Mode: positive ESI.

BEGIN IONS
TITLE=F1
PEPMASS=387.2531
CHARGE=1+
57.0704 100 C4H9+
69.0703 5 C5H9+
80.9481 28
82.9450 18
83.0857 2
119.0495 3
135.0809 4
137.0600 3
153.0908 3
165.0917 5 C10H13O2+
201.1277 4
218.0818 5
229.1226 17 C15H17O2+
231.2109 2
247.1333 25 C15H19O3+
257.1181 13 C16H17O3+
274.1444 5
277.1759 3
285.1853 4
303.1940 15
304.1955 3
313.1795 16 C20H25O3+
314.1824 2
327.1963 5 C21H27O3+
330.2063 13
331.1867 3
369.2424 2
387.2525 45 C24H35O4+ (precursor)
END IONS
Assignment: Ion C24H35O4+, likely [M+H]+ of C24H34O4; structure open. RT = 316 s

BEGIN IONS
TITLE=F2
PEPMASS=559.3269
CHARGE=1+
57.0704 100 C4H9+
80.9482 5
97.0652 5 C6H9O+
331.1903 3
343.2276 6 C22H31O3+
475.2693 10 C27H39O7+
END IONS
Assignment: Ion formula probably C32H47O8+. RT = 318 s

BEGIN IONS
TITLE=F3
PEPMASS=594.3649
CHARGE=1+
57.0704 100 C4H9+
69.0703 4 C5H9+
97.0650 9 C6H9O+
127.0758 9 C7H11O2+
169.0860 5 C9H13O3+
177.1274 14 C12H17O+
183.1381 65 C11H19O2+
191.1071 12 C12H15O2+
245.1543 13 C16H21O2+
247.1692 86 C16H23O2+
248.1721 8
257.1183 4
257.1537 9 C17H21O2+
263.1647 18 C16H23O3+
287.1638 4
301.1786 5 C19H25O3+
303.1951 4 C19H27O3+
313.1791 5 C20H25O3+
315.1583 38 C19H23O4+
327.2333 4
331.1906 11 C20H27O4+
331.2276 21 C21H31O3+
371.2215 25 C23H31O4+
447.3468 4
473.2914 29 C28H41O6+
474.2922 4
499.3052 5 C30H43O6+
517.3178 18 C30H45O7+
END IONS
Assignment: Ion C32H52NO9+, likely [M+NH4]+ of C32H48O9; structure open. RT = 319 s

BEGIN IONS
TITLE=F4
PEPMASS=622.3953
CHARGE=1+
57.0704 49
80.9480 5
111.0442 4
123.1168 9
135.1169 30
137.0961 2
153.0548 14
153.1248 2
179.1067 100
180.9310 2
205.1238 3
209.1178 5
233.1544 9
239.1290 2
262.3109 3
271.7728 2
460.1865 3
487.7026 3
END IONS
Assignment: Ranked ion formulas (unconfirmed): C34H56NO9+ (75% of fragment height). Under C34H56NO9+: assigned ions: 233.1544 C15H21O2+, 209.1178 C12H17O3+, 179.1067 C11H15O2+, 153.0548 C8H9O3+, 135.1169 C10H15+, 123.1168 C9H15+, 57.0704 C4H9+. RT = 319 s

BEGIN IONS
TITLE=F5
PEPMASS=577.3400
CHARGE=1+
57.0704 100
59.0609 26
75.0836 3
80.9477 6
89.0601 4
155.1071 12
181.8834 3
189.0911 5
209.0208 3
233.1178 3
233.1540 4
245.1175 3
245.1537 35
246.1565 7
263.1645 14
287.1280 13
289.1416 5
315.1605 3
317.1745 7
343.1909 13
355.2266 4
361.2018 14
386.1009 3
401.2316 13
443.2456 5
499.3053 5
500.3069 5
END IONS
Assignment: Fragments with one fitting formula: 155.1071 C9H15O2+, 59.0609 C2H7N2+, 57.0704 C4H9+. RT = 320 s

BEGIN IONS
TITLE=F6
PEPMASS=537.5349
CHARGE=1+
57.0705 3
281.2948 30 C18H37N2+
282.2785 100 C18H36NO+
283.2824 9
299.3052 23 C18H39N2O+
537.5361 5 C34H69N2O2+ (precursor)
END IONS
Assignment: [M+H]+ of C34H68N2O2; a weak lead is N-[2-(hexadecanoylamino)ethyl]hexadecanamide, CCCCCCCCCCCCCCCC(=O)NCCNC(=O)CCCCCCCCCCCCCCC or something close to it. Class: Fatty Acyls. RT = 321 s.
Chance of each structure for C34H68N2O2 [M+H]+: 0.68 N-[2-(hexadecanoylamino)ethyl]hexadecanamide, CCCCCCCCCCCCCCCC(=O)NCCNC(=O)CCCCCCCCCCCCCCC; 0.32 other

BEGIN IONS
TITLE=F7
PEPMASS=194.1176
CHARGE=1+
58.0656 17 C3H8N+
89.0598 2
107.0491 2 C7H7O+
135.0442 50 C8H7O2+
135.0918 2
136.0475 2
152.0824 1
194.1176 100 C11H16NO2+ (precursor)
END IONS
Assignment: Ion C11H16NO2+, likely [M]+ of C11H16NO2; structure open. RT = 325 s.
Chance of each structure for C11H16NO2 [M]+: 0.57 (4-carboxyphenyl)methyl-trimethylazanium, C[N+](C)(C)Cc1ccc(C(=O)O)cc1; 0.06 (3-carboxyphenyl)methyl-trimethylazanium, C[N+](C)(C)Cc1cccc(C(=O)O)c1; 0.37 other

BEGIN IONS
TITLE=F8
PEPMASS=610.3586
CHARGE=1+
50.9259 4
54.0281 4
57.0704 100 C4H9+
59.0609 6
80.9479 14
139.0753 6 C8H11O2+
151.1119 8 C10H15O+
167.1064 7 C10H15O2+
179.1061 7 C11H15O2+
209.1530 13 C13H21O2+
216.9785 6
217.0297 6
233.1535 12 C15H21O2+
236.2725 6
237.2073 6
275.3229 6
277.1799 30 C17H25O3+
347.1855 6 C20H27O5+
482.8764 6
END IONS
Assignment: Ion C32H52NO10+, likely [M+NH4]+ of C32H48O10; structure open. A better scan would help confirm this. RT = 326 s

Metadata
Source given for the study: environmental samples
MS platform: Q Exactive
Preparation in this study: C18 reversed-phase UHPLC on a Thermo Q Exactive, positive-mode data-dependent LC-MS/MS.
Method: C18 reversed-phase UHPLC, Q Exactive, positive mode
Study: EMP 500 Metabolomics
Keywords: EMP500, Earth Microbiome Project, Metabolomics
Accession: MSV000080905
